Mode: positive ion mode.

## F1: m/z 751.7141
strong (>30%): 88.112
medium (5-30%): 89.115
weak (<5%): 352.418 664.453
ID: Tentative composition C51H92NO2+. The selected precursor is its M+1 isotope peak. Estimated probability 0.86. The spectrum may be mixed. RT 12.4 min. CE 21.

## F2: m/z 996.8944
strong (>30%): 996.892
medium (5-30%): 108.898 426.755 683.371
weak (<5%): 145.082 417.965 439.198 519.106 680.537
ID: Tentative composition C64H118NO6+. A better scan would help confirm this. RT 12.4 min. CE 21.

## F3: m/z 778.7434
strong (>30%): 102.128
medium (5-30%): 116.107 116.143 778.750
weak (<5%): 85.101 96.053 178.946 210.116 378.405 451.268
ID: Tentative composition C53H96NO2+. Class: Steroids and steroid derivatives. Estimated probability 0.77. RT 12.4 min. CE 21.
Annotated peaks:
85.101 C6H13+
778.750 C53H96NO2+ precursor

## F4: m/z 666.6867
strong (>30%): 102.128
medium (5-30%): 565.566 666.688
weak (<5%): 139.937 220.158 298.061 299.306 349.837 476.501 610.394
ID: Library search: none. Tentative formulas, best first: C42H88N3O2+ 0.49. RT 12.4 min. CE 21.

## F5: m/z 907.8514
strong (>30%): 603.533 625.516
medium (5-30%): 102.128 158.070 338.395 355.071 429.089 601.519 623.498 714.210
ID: Tentative composition C57H112NO6+. The selected precursor is its M+1 isotope peak. The spectrum may be mixed. RT 12.5 min. CE 21.

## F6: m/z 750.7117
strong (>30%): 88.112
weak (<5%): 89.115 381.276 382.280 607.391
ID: Tentative composition C51H92NO2+. Estimated probability 0.88. The spectrum may be mixed. RT 12.4 min. CE 21.

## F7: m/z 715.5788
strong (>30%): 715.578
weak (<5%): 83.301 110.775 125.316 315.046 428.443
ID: Tentative composition C47H80KO2+. Another ion of the same compound would help confirm this. RT 12.5 min. CE 21.

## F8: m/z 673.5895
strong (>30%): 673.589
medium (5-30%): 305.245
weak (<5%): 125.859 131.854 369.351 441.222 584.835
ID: Tentatively the lipid CE 18:1 (C45H78O2, [M+Na]+). Another ion of the same compound would help confirm this. Estimated probability 0.51. RT 12.4 min. CE 21.
Annotated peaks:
305.245 C18H34NaO2+
369.351 C27H45+
673.589 C45H78NaO2+ precursor

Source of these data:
Organism: Homo sapiens; human cytomegalovirus
MS platform: Thermo Orbitrap Exploris 240
Preparation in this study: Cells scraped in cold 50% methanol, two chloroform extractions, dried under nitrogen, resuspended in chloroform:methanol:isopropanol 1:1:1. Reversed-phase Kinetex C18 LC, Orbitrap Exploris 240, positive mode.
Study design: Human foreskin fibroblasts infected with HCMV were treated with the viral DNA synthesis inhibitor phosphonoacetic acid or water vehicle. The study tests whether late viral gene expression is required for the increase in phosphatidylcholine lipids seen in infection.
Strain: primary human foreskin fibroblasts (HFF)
Material: cultured primary fibroblast cells
Treatment: HCMV infection with vehicle (water)
Time: 72 hours post infection
Method: positive mode, reversed phase C18
Dataset: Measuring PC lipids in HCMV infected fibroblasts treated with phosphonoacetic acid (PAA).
